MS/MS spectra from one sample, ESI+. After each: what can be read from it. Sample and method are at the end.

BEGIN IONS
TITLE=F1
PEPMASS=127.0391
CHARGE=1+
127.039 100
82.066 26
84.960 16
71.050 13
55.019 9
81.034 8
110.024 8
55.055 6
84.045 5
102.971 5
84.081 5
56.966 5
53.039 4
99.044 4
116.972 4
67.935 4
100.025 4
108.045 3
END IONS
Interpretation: Neutral losses: CO to 99.044, CH2O2 to 81.034, C2H2O3 to 53.039. Low-mass fragments fit 99.044 C5H7O2+, 81.034 C5H5O+, 71.050 C4H7O+. Formula: undetermined. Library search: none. Elutes at 0.6 min.

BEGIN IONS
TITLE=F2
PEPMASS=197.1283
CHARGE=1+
197.128 100 C10H17N2O2+ precursor
89.042 95
97.076 38 C5H9N2+
84.081 26 C5H10N+
70.066 18 C4H8N+
134.096 17 C9H12N+ loss of CH5NO2
96.045 17 C5H6NO+
95.061 16 C5H7N2+
101.060 16 C5H9O2+ loss of C5H8N2
86.097 15 C5H12N+
138.092 15 C8H12NO+ loss of C2H5NO
61.011 12
168.102 12 C9H14NO2+ loss of CH3N
179.082 12
127.039 11
72.081 10 C4H10N+
152.070 9 C8H10NO2+ loss of C2H7N
84.045 8 C4H6NO+
END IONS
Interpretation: Best ion formula, uncertain: C10H17N2O2+. Elutes at 0.6 min.

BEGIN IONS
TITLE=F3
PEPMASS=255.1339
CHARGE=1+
84.081 100 C5H10N+
175.123 51 C11H15N2+ loss of CH4O4
148.112 47 C10H14N+
255.134 36 C12H19N2O4+ precursor
191.117 23 C11H15N2O+ loss of CH2O2 + H2O
150.091 22 C9H12NO+
227.139 21 C11H19N2O3+ loss of CO
130.086 21 C6H12NO2+
140.068 19
213.123 16 C10H17N2O3+ loss of C2H2O
70.066 15 C4H8N+
126.055 15 C6H8NO2+
192.102 12 C11H14NO2+ loss of CH5NO2
149.116 11
176.126 10
164.107 8 C10H14NO+ loss of C2H5NO3
133.032 8
86.097 8 C5H12N+
END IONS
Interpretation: Likely formula C12H18N2O4 ([M+H]+, ion C12H19N2O4+). Elutes at 0.7 min.

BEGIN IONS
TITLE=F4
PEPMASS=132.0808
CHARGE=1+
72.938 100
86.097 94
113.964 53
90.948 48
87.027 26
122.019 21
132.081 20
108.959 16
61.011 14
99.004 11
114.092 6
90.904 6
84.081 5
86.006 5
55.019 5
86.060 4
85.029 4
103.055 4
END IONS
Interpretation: Best ion formula, uncertain: C9H10N+. Some main peaks are unassigned, so the spectrum may be mixed. Elutes at 0.6 min.

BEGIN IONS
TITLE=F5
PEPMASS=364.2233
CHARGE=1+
364.224 100 C19H30N3O4+ precursor
167.107 50 C10H15O2+
84.081 44 C5H10N+
318.217 18
70.066 15 C4H8N+
121.101 15 C9H13+
156.077 10 C6H10N3O2+
130.086 10 C6H12NO2+
110.072 9 C5H8N3+
86.097 8 C5H12N+
72.081 7 C4H10N+
116.071 6 C5H10NO2+
112.076 5 C6H10NO+
201.104 5
348.194 5 C18H26N3O4+ loss of CH4
302.187 4 C17H24N3O2+ loss of C2H6O2
101.060 4 C5H9O2+
149.095 4
END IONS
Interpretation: Best ion formula, uncertain: C19H30N3O4+. Elutes at 0.6 min.

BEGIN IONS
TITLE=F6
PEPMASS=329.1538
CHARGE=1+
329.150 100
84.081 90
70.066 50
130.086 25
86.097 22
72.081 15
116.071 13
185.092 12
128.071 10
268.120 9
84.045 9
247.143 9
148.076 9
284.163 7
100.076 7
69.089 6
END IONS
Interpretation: Low-mass fragments fit 130.086 C6H12NO2+, 128.071 C6H10NO2+, 116.071 C5H10NO2+, 100.076 C5H10NO+, 86.097 C5H12N+, 84.081 C5H10N+, 84.045 C4H6NO+, 72.081 C4H10N+. Often a marker: 86.097 (leucine or isoleucine immonium), 84.081 (lysine or pipecolate immonium); isomers are possible. Formula: undetermined. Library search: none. Elutes at 0.7 min.

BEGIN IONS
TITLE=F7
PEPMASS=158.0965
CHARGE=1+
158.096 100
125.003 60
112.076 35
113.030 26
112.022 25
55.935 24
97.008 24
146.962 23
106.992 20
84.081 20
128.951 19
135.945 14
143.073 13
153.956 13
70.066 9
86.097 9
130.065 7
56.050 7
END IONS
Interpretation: Best ion formula, uncertain: C11H12N+. Another ion of the same compound would help confirm this. Elutes at 0.7 min.

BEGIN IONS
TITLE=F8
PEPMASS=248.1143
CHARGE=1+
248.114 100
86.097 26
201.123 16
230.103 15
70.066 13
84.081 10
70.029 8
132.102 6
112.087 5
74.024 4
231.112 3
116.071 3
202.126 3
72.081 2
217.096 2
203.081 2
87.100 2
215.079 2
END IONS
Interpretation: Low-mass fragments fit 132.102 C6H14NO2+, 116.071 C5H10NO2+, 112.087 C5H10N3+, 86.097 C5H12N+, 84.081 C5H10N+, 74.024 C2H4NO2+, 72.081 C4H10N+, 70.066 C4H8N+, 70.029 C3H4NO+. Often a marker: 86.097 (leucine or isoleucine immonium), 84.081 (lysine or pipecolate immonium), 70.066 (proline immonium); isomers are possible. Formula: undetermined. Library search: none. Elutes at 0.7 min.

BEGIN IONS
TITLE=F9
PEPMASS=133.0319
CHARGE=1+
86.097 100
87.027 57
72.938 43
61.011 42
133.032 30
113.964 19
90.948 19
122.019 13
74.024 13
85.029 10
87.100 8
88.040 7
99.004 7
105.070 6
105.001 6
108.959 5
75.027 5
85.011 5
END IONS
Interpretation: Neutral losses: CH2O2 to 87.027. Formula: undetermined. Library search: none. Elutes at 0.6 min.

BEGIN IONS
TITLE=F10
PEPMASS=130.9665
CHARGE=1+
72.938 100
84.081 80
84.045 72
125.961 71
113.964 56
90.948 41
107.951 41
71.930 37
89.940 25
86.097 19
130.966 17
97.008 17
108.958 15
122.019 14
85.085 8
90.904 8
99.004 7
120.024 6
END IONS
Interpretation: Reads as inorganic or metal-containing ion. Elutes at 0.7 min.

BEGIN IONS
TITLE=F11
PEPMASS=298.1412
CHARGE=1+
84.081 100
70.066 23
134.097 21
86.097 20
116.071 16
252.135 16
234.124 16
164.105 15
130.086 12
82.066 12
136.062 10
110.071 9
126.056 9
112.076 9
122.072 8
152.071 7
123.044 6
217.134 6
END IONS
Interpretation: Low-mass fragments fit 152.071 C8H10NO2+, 134.097 C9H12N+, 130.086 C6H12NO2+, 126.056 C6H8NO2+, 123.044 C7H7O2+, 122.072 C6H8N3+, 116.071 C5H10NO2+, 112.076 C6H10NO+, 110.071 C5H8N3+, 86.097 C5H12N+, 84.081 C5H10N+, 82.066 C5H8N+, 70.066 C4H8N+. Often a marker: 86.097 (leucine or isoleucine immonium), 84.081 (lysine or pipecolate immonium), 70.066 (proline immonium); isomers are possible. Ranked ion formulas (unconfirmed): C11H25NO6P+ (67% of fragment height). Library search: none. Elutes at 0.7 min.

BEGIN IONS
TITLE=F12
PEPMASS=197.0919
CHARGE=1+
197.092 100 C9H13N2O3+ precursor
179.081 54 C9H11N2O2+ loss of H2O
89.042 40
167.082 30 C8H11N2O2+ loss of CH2O
84.081 21 C5H10N+
97.076 21 C5H9N2+
161.071 14 C9H9N2O+ loss of 2 H2O
168.101 14
70.066 12 C4H8N+
149.071 12 C8H9N2O+ loss of CH4O2
134.096 11
96.045 10 C5H6NO+
101.060 8 C5H9O2+ loss of C4H4N2O
95.061 8 C5H7N2+
55.055 7 C4H7+
86.097 7
133.075 7 C8H9N2+ loss of CH2O2 + H2O
151.086 6 C8H11N2O+ loss of CH2O2
END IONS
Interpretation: Best ion formula, uncertain: C9H13N2O3+. Elutes at 0.7 min.

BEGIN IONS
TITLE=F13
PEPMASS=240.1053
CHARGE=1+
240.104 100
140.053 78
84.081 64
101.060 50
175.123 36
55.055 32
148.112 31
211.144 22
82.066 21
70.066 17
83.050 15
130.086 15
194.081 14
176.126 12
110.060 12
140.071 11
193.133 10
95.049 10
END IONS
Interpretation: Ranked ion formulas (unconfirmed): C12H18NO2S+ (71% of fragment height). If right, neutral C12H17NO2S, [M+H]+. Under C12H18NO2S+: main product ions: 148.112 C10H14N+, 140.071 C7H10NO2+, 140.053 C7H10NS+, 130.086 C6H12NO2+, 110.060 C6H8NO+, 101.060 C5H9O2+, 95.049 C6H7O+, 84.081 C5H10N+, 83.050 C5H7O+, 82.066 C5H8N+, 70.066 C4H8N+, 55.055 C4H7+. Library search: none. Elutes at 0.6 min.

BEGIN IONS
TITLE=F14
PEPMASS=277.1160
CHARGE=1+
277.117 100 C12H18N2NaO4+ precursor
232.095 41 C11H15NNaO3+ loss of CH3NO
84.081 37 C5H10N+
70.066 13 C4H8N+
86.097 13 C5H12N+
259.108 9
120.081 9 C8H10N+
128.082 6
116.071 5 C5H10NO2+
130.086 5 C6H12NO2+
84.045 5 C4H6NO+
118.086 5 C5H12NO2+
100.076 4 C5H10NO+
161.107 4 C10H13N2+
110.072 4
72.081 4 C4H10N+
216.101 4
157.061 3 C6H9N2O3+
END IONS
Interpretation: Likely formula C12H18N2O4 ([M+Na]+, ion C12H18N2NaO4+). This scan alone may not settle the call. Elutes at 0.7 min.

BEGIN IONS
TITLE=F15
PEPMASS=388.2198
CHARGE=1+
84.045 100 C4H6NO+
129.066 96 C5H9N2O2+
240.098 93 C10H14N3O4+
370.209 64 C16H28N5O5+ loss of H2O
84.081 58 C5H10N+
86.097 58 C5H12N+
128.082 50 C5H10N3O+
132.102 47 C6H14NO2+
83.061 39 C4H7N2+
211.120 36 C9H15N4O2+
239.113 36 C10H15N4O3+
70.066 34 C4H8N+
212.103 28 C9H14N3O3+
243.133 21 C11H19N2O4+
101.071 21 C4H9N2O+
197.128 20 C10H17N2O2+
195.077 19 C9H11N2O3+
116.071 17 C5H10NO2+
END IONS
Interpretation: [M+H]+ of C16H29N5O6; a weak lead is Gln-Gln-Ile, CCC(C)C(NC(=O)C(CCC(N)=O)NC(=O)C(N)CCC(N)=O)C(=O)O or something close to it. Elutes at 0.7 min.
Chance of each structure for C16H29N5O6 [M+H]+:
  Gln-Gln-Leu, CC(C)CC(NC(=O)C(CCC(N)=O)NC(=O)C(N)CCC(N)=O)C(=O)O, p=28%
  Gln-Gln-Ile, CCC(C)C(NC(=O)C(CCC(N)=O)NC(=O)C(N)CCC(N)=O)C(=O)O, p=15%
  other, p=57%

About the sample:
Sample origin: Rattus norvegicus
Acquired on: Q Exactive
Strain: Sprague Dawley
Material: feces
Treatment: prebiotic diet (GOS and polydextrose)
Method: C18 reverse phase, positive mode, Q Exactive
Time: time point 1
Latitude and longitude as deposited: 42.06 N, 87.67 W
Extract: methanol-water methanol-water (1:1)
Project: ONR Primary - Stool and Plasma
Accession: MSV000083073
